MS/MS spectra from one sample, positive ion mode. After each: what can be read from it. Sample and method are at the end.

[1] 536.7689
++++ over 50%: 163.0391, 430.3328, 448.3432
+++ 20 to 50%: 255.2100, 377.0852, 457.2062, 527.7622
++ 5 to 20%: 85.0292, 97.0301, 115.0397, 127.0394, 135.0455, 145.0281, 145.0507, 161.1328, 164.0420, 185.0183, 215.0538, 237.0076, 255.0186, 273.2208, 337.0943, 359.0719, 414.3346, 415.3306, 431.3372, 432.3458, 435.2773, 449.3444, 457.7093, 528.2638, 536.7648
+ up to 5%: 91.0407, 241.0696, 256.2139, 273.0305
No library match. No formula scored well. Low-mass fragments fit 161.1328 C12H17+, 145.0507 C7H5N4+, 127.0394 C6H7O3+, 115.0397 C5H7O3+. RT = 4.1 min

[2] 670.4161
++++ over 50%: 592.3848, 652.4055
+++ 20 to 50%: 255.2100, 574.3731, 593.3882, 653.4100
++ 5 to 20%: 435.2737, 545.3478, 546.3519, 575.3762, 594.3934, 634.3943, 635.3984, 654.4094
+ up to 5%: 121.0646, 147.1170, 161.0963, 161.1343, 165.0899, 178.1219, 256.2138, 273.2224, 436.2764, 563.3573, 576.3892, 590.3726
Tentative composition C35H60NO11+. Another ion of the same compound would help confirm this. Estimated probability 0.79. RT = 4.1 min.
Peak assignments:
  m/z 255.2100 C19H27+
  m/z 273.2224 C19H29O+
  m/z 435.2737 C25H39O6+
  m/z 545.3478 C32H49O7+
  m/z 574.3731 C33H52NO7+ loss of C2H8O4
  m/z 592.3848 C33H54NO8+ loss of C2H6O3
  m/z 634.3943 C35H56NO9+ loss of 2 H2O
  m/z 652.4055 C35H58NO10+ loss of H2O

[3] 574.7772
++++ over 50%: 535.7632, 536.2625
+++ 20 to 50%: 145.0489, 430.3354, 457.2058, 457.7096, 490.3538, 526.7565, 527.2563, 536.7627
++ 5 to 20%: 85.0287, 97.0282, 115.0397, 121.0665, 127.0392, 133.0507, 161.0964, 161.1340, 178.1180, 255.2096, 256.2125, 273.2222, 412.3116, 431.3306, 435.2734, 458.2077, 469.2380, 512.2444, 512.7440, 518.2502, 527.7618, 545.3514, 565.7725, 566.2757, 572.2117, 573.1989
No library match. No formula scored well. Low-mass fragments fit 133.0507 C6H5N4+, 127.0392 C6H7O3+, 115.0397 C5H7O3+, 97.0282 C5H5O2+, 85.0287 C4H5O2+. RT = 4.1 min

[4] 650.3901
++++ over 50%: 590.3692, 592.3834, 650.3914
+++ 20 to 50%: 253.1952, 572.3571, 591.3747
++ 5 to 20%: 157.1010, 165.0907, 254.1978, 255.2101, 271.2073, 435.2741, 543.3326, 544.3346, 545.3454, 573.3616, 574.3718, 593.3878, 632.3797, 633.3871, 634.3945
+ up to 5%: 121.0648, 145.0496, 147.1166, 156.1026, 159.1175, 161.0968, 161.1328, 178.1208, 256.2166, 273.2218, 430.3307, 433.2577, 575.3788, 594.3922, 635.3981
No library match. No formula scored well. Precursor loses H2O to 632.3797, C2H4O2 to 590.3692. Low-mass fragments fit 157.1010 C12H13+. RT = 4.1 min

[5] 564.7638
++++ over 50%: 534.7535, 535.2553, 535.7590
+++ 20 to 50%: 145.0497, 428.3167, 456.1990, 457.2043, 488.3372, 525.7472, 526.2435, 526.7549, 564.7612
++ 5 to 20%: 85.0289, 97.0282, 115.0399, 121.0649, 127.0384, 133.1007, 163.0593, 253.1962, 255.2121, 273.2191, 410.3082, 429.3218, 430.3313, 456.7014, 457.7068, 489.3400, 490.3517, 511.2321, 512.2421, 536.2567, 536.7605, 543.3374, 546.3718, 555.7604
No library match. No formula scored well. Precursor loses CH2O to 534.7535. Low-mass fragments fit 145.0497 C6H9O4+, 121.0649 C8H9O+, 97.0282 C5H5O2+, 85.0289 C4H5O2+. RT = 4.1 min

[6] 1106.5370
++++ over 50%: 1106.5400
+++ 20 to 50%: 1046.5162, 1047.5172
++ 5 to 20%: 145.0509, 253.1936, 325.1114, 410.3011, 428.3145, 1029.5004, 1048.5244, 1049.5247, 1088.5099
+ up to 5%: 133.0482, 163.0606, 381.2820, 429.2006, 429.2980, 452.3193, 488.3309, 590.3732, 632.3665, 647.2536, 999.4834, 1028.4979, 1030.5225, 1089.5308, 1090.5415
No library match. No formula scored well. Precursor loses C2H4O2 to 1046.5162. Low-mass fragments fit 163.0606 C6H11O5+, 145.0509 C7H5N4+. RT = 4.1 min

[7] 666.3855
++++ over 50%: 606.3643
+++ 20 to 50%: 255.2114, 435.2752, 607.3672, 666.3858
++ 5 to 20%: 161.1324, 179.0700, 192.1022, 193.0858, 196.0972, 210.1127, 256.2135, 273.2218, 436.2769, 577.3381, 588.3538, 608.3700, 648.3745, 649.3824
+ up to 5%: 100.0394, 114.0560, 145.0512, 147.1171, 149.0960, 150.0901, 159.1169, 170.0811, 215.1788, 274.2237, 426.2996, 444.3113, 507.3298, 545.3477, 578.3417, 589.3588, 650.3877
Tentative composition C35H56NO11+. Estimated probability 0.59. RT = 4.1 min.
Structure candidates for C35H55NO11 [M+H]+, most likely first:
  CC(=O)OC1CC(C(=O)O)CNC12OC1CC3C4CCC5CC(OC6OC(CO)C(O)C(O)C6O)CCC5(C)C4CCC3(C)C1C2C (in silico), p=0.11
  none of these, p=0.89
Peak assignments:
  m/z 100.0394 C4H6NO2+
  m/z 147.1171 C11H15+
  m/z 161.1324 C12H17+
  m/z 179.0700 C10H11O3+
  m/z 192.1022 C11H14NO2+
  m/z 193.0858 C11H13O3+
  m/z 196.0972 C10H14NO3+
  m/z 210.1127 C11H16NO3+
  m/z 255.2114 C19H27+
  m/z 273.2218 C19H29O+
  m/z 435.2752 C25H39O6+
  m/z 444.3113 C27H42NO4+
  m/z 577.3381 C32H49O9+ loss of C3H7NO2
  m/z 588.3538 C33H50NO8+ loss of C2H6O3
  m/z 606.3643 C33H52NO9+ loss of C2H4O2
  m/z 648.3745 C35H54NO10+ loss of H2O
  m/z 666.3858 C35H56NO11+ precursor

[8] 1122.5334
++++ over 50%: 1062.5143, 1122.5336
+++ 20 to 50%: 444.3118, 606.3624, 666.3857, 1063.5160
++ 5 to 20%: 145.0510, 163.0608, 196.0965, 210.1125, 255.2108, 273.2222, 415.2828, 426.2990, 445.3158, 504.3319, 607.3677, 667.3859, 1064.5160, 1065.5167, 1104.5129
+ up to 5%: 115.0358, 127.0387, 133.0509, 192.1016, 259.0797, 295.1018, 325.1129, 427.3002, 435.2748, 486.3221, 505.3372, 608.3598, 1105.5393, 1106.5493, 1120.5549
Tentative composition C52H84NO25+. Estimated probability 0.52. RT = 4.2 min.
Peak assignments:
  m/z 163.0608 C6H11O5+
  m/z 196.0965 C10H14NO3+
  m/z 210.1125 C11H16NO3+
  m/z 255.2108 C19H27+
  m/z 273.2222 C19H29O+
  m/z 295.1018 C11H19O9+
  m/z 325.1129 C12H21O10+
  m/z 427.3002 C31H39O+
  m/z 444.3118 C27H42NO4+
  m/z 486.3221 C29H44NO5+
  m/z 504.3319 C29H46NO6+
  m/z 666.3857 C35H56NO11+
  m/z 667.3859 C39H55O9+
  m/z 1062.5143 C50H80NO23+ loss of C2H4O2
  m/z 1122.5336 C52H84NO25+ precursor

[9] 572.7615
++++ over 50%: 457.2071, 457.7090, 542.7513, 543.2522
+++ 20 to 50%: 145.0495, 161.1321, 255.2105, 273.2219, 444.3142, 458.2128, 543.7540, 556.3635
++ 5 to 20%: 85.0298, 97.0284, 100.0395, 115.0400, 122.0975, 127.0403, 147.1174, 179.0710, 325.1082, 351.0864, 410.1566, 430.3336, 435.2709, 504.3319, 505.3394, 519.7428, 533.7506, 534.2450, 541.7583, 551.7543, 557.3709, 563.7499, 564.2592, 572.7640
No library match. No formula scored well. Precursor loses CH2O to 542.7513. Low-mass fragments fit 161.1321 C12H17+, 147.1174 C11H15+, 100.0395 C4H6NO2+, 97.0284 C5H5O2+. RT = 4.2 min

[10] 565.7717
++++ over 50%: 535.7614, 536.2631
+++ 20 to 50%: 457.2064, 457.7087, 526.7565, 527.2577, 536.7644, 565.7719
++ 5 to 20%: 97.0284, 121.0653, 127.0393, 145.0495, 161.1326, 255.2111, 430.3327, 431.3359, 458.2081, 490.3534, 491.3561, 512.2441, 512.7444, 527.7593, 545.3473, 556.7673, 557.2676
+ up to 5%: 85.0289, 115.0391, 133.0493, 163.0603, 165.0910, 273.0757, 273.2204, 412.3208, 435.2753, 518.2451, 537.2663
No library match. No formula scored well. Precursor loses CH2O to 535.7614. Low-mass fragments fit 161.1326 C12H17+, 145.0495 C6H9O4+, 127.0393 C6H7O3+, 121.0653 C8H9O+, 97.0284 C5H5O2+. RT = 4.2 min

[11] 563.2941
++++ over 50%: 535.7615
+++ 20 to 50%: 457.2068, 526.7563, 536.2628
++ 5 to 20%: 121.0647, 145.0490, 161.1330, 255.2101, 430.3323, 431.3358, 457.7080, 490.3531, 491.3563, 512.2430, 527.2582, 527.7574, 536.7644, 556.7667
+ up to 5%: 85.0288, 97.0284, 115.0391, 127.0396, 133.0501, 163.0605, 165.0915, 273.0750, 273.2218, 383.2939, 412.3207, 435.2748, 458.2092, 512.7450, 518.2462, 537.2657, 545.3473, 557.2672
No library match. No formula scored well. Low-mass fragments fit 161.1330 C12H17+, 121.0647 C8H9O+. RT = 4.2 min

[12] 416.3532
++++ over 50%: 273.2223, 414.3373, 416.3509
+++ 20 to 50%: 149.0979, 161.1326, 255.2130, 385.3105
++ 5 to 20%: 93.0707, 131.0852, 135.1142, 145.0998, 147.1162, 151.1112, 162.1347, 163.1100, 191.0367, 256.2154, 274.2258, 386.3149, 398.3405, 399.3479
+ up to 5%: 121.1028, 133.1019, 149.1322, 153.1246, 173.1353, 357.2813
The ion is C27H46NO2+. RT = 4.2 min

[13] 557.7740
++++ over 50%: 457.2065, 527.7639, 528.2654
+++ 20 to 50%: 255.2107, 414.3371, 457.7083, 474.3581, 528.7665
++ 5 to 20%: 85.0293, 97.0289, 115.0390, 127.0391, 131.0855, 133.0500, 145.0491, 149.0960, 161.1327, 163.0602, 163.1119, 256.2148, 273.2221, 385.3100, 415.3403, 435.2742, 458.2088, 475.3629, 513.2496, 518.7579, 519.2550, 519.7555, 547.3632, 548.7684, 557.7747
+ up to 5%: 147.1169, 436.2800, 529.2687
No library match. No formula scored well. Precursor loses CH2O to 527.7639. Low-mass fragments fit 163.1119 C11H15O+, 163.0602 C6H11O5+, 161.1327 C12H17+, 149.0960 C10H13O+, 133.0500 C5H9O4+, 131.0855 C10H11+, 127.0391 C6H7O3+, 115.0390 C5H7O3+, 97.0289 C5H5O2+. RT = 4.3 min

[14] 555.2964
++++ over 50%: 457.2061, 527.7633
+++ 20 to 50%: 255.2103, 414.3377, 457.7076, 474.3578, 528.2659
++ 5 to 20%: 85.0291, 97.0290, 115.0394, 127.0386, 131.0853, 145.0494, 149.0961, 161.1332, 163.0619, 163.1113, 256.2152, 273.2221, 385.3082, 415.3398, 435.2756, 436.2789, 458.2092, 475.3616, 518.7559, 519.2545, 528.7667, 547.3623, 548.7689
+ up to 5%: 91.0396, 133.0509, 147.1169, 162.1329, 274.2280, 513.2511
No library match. No formula scored well. Low-mass fragments fit 161.1332 C12H17+, 149.0961 C10H13O+, 131.0853 C10H11+, 115.0394 C5H7O3+, 97.0290 C5H5O2+, 85.0291 C4H5O2+. RT = 4.3 min

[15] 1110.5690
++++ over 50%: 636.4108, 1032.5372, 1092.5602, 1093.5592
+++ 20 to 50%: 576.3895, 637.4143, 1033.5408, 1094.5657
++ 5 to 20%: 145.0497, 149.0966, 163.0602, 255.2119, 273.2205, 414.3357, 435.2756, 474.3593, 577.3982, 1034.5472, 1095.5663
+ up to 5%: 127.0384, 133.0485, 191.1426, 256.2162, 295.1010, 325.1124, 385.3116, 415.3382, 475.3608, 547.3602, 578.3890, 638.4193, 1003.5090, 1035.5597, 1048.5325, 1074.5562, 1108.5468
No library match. No formula scored well. Precursor loses H2O to 1092.5602. Low-mass fragments fit 163.0602 C6H11O5+, 149.0966 C10H13O+, 145.0497 C6H9O4+. RT = 4.3 min

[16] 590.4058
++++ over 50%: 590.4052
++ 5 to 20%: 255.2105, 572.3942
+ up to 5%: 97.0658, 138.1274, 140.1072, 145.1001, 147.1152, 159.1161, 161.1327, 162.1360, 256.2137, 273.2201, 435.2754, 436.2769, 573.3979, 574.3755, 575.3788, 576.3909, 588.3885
C34H56NO7+; most likely C34H55NO7 as [M+H]+. No structure assigned. Estimated probability 0.78. RT = 4.3 min.
Peak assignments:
  m/z 97.0658 C6H9O+
  m/z 138.1274 C9H16N+
  m/z 140.1072 C8H14NO+
  m/z 159.1161 C12H15+
  m/z 161.1327 C12H17+
  m/z 255.2105 C19H27+
  m/z 435.2754 C25H39O6+
  m/z 572.3942 C34H54NO6+ loss of H2O
  m/z 574.3755 C33H52NO7+ loss of CH4
  m/z 576.3909 C33H54NO7+ loss of CH2
  m/z 590.4052 C34H56NO7+ precursor

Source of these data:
Organism: Solanum lycopersicum
MS platform: maXis
Sample: material: tomato fruit; method: C18 reverse phase, positive ESI, maXis Impact; extract: ethanol-water (19:1); organic: yes; time: day 0; setting: Grocery Store; strain: cherry tomato; treatment: fresh
Project: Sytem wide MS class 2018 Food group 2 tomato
